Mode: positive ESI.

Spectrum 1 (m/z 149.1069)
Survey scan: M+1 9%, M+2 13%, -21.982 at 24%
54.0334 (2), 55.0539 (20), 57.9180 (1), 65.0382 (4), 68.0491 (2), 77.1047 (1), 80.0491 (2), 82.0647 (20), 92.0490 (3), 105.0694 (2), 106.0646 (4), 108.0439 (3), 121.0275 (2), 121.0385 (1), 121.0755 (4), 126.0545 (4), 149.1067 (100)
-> Tentative composition C9H13N2+. This scan alone may not settle the call. Confidence 0.84. Eluted at 194 s. CE 35.
Assigned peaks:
149.1067: C9H13N2+ precursor
121.0755: C7H9N2+ (C2H4 lost)
106.0646: C7H8N+ (C2H5N lost)
105.0694: C8H9+ (CH4N2 lost)
92.0490: C6H6N+ (C3H7N lost)
82.0647: C5H8N+ (C4H5N lost)
80.0491: C5H6N+ (C4H7N lost)
68.0491: C4H6N+ (C5H7N lost)
65.0382: C5H5+ (C4H8N2 lost)
55.0539: C4H7+ (C5H6N2 lost)
54.0334: C3H4N+ (C6H9N lost)

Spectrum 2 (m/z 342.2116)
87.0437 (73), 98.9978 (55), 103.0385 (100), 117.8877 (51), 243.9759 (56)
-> Tentatively formylmethyl hexaethylene glycol, O=CCOCCOCCOCCOCCOCCOCCO (C14H28O8, [M+NH4]+). This scan alone may not settle the call. Confidence 0.52. Eluted at 197 s. CE 35.
Assigned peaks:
103.0385: C4H7O3+
87.0437: C4H7O2+
Candidates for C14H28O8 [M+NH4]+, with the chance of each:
formylmethyl hexaethylene glycol, O=CCOCCOCCOCCOCCOCCOCCO (52%)
none of these (48%)

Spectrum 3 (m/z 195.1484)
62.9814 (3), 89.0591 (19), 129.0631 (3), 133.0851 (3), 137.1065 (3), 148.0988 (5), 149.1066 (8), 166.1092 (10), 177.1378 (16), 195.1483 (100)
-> The ion is C11H19N2O+. Confidence 1.00. The spectrum may be mixed. Eluted at 191 s. CE 35.
Assigned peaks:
195.1483: C11H19N2O+ precursor
177.1378: C11H17N2+ (H2O lost)
166.1092: C9H14N2O+•
149.1066: C9H13N2+ (C2H6O lost)
148.0988: C9H12N2+•
137.1065: C8H13N2+ (C3H6O lost)

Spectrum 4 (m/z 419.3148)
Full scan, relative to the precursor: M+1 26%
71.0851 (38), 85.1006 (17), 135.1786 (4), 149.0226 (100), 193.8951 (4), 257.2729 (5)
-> Likely formula C26H42O4 ([M+H]+, ion C26H43O4+). Likely class: Benzene and substituted derivatives. Confidence 0.97. Eluted at 193 s. CE 35.
Assigned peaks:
149.0226: C8H5O3+
85.1006: C6H13+
71.0851: C5H11+
Candidates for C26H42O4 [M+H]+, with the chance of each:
Diisononyl phthalate, CC(C)CCCCCCOC(=O)c1ccccc1C(=O)OCCCCCCC(C)C (30%)
Bis(3,5,5-trimethylhexyl) phthalate, CC(CCOC(=O)c1ccccc1C(=O)OCCC(C)CC(C)(C)C)CC(C)(C)C (5%)
bis(2,4-dimethylheptyl) benzene-1,2-dicarboxylate, CCCC(C)CC(C)COC(=O)c1ccccc1C(=O)OCC(C)CC(C)CCC (3%)
none of these (62%)

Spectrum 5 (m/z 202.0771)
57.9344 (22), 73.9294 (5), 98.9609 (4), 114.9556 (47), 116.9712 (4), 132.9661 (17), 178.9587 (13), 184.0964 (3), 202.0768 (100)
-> Reads as inorganic or metal-containing ion. Confidence 0.80. The spectrum may be mixed. Eluted at 192 s. CE 35.

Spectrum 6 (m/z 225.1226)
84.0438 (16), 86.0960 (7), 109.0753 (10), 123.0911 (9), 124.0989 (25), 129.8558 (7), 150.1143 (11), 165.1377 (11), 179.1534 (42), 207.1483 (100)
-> Tentative composition C11H17N2O3+. This scan alone may not settle the call. The spectrum may be mixed. Eluted at 192 s. CE 35.

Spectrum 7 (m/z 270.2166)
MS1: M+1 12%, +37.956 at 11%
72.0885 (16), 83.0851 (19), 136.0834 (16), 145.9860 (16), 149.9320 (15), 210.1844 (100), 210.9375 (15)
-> Likely formula C14H27N3O2 ([M+H]+, ion C14H28N3O2+). This scan alone may not settle the call. Confidence 0.84. Eluted at 195 s. CE 35.
Assigned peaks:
210.1844: C13H24NO+ (CH4N2O lost)
83.0851: C6H11+ (C8H17N3O2 lost)

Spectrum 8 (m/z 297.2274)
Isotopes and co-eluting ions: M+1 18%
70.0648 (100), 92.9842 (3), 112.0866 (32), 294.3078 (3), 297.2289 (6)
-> Tentative composition C15H29N4O2+. Confidence 0.52. Eluted at 191 s. CE 35.
Assigned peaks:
297.2289: C15H29N4O2+ precursor
112.0866: C5H10N3+ (C10H19NO2 lost)
70.0648: C4H8N+

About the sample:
Species: Homo sapiens
Instrument: Obitrap ID-X Tribrid
Run details: clinical group: deceased body donor; time: 219 days post-mortem; material: tibial bone; method: HILIC, positive ESI, metabolomics; decomposition stage: Skeletonised
Data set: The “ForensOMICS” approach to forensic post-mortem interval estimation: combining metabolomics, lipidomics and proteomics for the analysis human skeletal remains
